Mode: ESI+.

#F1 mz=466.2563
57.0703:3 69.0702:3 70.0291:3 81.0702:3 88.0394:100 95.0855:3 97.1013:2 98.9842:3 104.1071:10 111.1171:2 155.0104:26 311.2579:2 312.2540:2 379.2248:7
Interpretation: Tentatively the lipid LPS 15:0 (C21H42NO9P, [M+H-H2O]+). This ion alone may not settle the call. (p = 0.55). Eluted at 5.7 min.
Peak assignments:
88.0394 C3H6NO2+
104.1071 C5H14NO+
155.0104 C3H8O5P+
379.2248 C18H36O6P+ (C3H5NO2 lost)

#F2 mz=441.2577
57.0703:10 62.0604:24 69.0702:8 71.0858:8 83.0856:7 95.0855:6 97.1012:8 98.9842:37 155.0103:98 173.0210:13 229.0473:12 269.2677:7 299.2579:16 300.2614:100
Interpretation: By mass alone: 97.1012 C7H13+, 95.0855 C7H11+, 83.0856 C6H11+, 71.0858 C5H11+, 69.0702 C5H9+, 62.0604 C2H8NO+, 57.0703 C4H9+. Eluted at 5.8 min.

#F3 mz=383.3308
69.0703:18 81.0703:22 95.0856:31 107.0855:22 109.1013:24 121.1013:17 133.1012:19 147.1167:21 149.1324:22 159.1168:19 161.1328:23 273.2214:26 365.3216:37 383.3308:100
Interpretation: By mass alone: 161.1328 C12H17+, 159.1168 C12H15+, 149.1324 C11H17+, 147.1167 C11H15+, 133.1012 C10H13+, 109.1013 C8H13+, 107.0855 C8H11+, 95.0856 C7H11+, 81.0703 C6H9+, 69.0703 C5H9+. Eluted at 6.0 min.

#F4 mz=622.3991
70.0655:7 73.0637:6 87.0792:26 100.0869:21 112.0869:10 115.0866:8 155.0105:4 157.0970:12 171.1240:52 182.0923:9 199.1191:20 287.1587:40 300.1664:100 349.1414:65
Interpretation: By mass alone: 171.1240 C7H15N4O+, 157.0970 C7H13N2O2+, 115.0866 C5H11N2O+, 112.0869 C5H10N3+, 100.0869 C4H10N3+, 70.0655 C4H8N+. Eluted at 6.1 min.

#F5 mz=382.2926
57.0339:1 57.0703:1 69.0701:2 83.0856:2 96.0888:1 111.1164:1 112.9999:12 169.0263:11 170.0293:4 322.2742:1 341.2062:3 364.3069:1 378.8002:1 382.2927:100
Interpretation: C20H41NNaO4+; most likely C20H41NO4 as [M+Na]+. No structure assigned. This ion alone may not settle the call. (p = 0.82). Eluted at 6.4 min.
Peak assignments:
57.0339 C3H5O+
57.0703 C4H9+
69.0701 C5H9+
83.0856 C6H11+
111.1164 C8H15+
322.2742 C20H36NO2+ (H5NaO2 lost)
382.2927 C20H41NNaO4+ precursor

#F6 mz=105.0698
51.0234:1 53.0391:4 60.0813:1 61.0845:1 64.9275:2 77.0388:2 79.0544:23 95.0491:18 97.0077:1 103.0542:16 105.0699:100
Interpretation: Composition C8H9+; not identified further. Eluted at 6.6 min.

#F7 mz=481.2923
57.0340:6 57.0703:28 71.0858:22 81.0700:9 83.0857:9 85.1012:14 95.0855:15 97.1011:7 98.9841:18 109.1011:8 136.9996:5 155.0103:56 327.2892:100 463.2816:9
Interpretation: Best ion formula, uncertain: C23H46O8P+. (p = 0.79). Eluted at 6.7 min.
Peak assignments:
57.0340 C3H5O+
57.0703 C4H9+
71.0858 C5H11+
81.0700 C6H9+
83.0857 C6H11+
85.1012 C6H13+
95.0855 C7H11+
97.1011 C7H13+
98.9841 H4O4P+
109.1011 C8H13+
136.9996 C3H6O4P+
155.0103 C3H8O5P+
327.2892 C20H39O3+
463.2816 C23H44O7P+ (H2O lost)

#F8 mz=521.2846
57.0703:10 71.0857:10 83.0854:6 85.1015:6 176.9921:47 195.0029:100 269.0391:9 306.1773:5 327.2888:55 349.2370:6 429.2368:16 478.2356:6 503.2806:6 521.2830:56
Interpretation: Tentatively the lipid LPG 17:0 (C23H47O9P, [M+Na]+). This ion alone may not settle the call. (p = 0.59). Eluted at 6.7 min.
Peak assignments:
57.0703 C4H9+
71.0857 C5H11+
83.0854 C6H11+
85.1015 C6H13+
176.9921 C3H7NaO5P+
195.0029 C3H9NaO6P+
327.2888 C20H39O3+
349.2370 C21H33O4+
429.2368 C20H39NaO6P+ (C3H8O3 lost)
521.2830 C23H47NaO9P+ precursor

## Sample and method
Source given for the study: environmental samples
Mass spectrometer: Q Exactive
Preparation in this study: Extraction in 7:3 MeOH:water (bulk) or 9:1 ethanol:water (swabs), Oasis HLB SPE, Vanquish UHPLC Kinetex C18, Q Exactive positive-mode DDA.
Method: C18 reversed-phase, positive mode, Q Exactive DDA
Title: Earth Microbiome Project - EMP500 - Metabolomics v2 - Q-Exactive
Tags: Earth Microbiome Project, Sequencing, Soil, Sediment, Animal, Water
